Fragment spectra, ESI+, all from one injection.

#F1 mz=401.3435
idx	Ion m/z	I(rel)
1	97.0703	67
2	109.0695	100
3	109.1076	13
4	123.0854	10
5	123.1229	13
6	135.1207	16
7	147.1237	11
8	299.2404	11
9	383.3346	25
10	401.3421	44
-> C27H45O2+; most likely C27H44O2 as [M+H]+. No structure assigned. Much of the strong signal is not assigned to this ion. Retention 492 s.

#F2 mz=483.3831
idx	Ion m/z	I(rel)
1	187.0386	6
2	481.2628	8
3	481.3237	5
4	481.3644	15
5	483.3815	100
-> Best ion formula, uncertain: C30H52NaO3+. Retention 492 s.

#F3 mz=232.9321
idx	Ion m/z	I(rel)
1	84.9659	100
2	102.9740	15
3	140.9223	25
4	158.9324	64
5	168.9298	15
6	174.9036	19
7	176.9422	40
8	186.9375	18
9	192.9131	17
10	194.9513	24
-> Likely inorganic or metal-containing ion. Estimated probability 0.80. Retention 750 s.

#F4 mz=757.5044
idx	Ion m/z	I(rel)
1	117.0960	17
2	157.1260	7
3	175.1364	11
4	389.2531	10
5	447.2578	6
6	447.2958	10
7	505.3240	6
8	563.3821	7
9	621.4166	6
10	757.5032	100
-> No confident formula. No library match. Retention 544 s.

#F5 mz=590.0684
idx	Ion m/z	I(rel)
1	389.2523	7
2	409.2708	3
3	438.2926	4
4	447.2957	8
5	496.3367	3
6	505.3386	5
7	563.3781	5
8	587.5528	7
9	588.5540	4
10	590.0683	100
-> Likely inorganic or metal-containing ion. A better scan would help confirm this. Estimated probability 0.78. Retention 607 s.

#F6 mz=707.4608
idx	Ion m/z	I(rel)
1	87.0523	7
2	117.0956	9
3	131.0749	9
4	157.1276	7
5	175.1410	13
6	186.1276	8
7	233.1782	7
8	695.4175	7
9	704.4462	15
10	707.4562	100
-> Best ion formula, uncertain: C34H68NaO13+. A better scan would help confirm this. Retention 494 s.

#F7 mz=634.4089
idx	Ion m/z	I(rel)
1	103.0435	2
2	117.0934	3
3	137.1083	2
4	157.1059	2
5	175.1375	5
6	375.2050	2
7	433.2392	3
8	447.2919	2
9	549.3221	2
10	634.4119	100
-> Fragments with one fitting formula: 137.1083 C8H13N2+. No confident formula. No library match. Retention 480 s.

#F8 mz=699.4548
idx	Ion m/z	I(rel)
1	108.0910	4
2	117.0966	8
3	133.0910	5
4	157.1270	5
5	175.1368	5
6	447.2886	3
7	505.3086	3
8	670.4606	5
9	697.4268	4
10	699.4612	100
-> No confident formula. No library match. Retention 518 s.

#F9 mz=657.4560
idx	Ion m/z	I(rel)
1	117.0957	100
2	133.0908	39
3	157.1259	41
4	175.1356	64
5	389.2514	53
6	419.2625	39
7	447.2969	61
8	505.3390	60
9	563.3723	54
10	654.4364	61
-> Best ion formula, uncertain: C34H66NaO10+. The call may need more than this one scan. Much of the strong signal is not assigned to this ion. Retention 575 s.

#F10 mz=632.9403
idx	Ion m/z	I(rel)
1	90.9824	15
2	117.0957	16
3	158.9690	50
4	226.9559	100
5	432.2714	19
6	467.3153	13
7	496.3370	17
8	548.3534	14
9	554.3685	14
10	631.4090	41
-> Likely inorganic or metal-containing ion. A better scan would help confirm this. Estimated probability 0.67. Retention 716 s.

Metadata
Instrument: impact
Study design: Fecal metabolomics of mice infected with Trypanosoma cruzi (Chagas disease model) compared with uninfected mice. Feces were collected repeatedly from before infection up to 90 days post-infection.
Method: LC-MS C18 positive ESI, maXis Impact
Run type: pooled QC
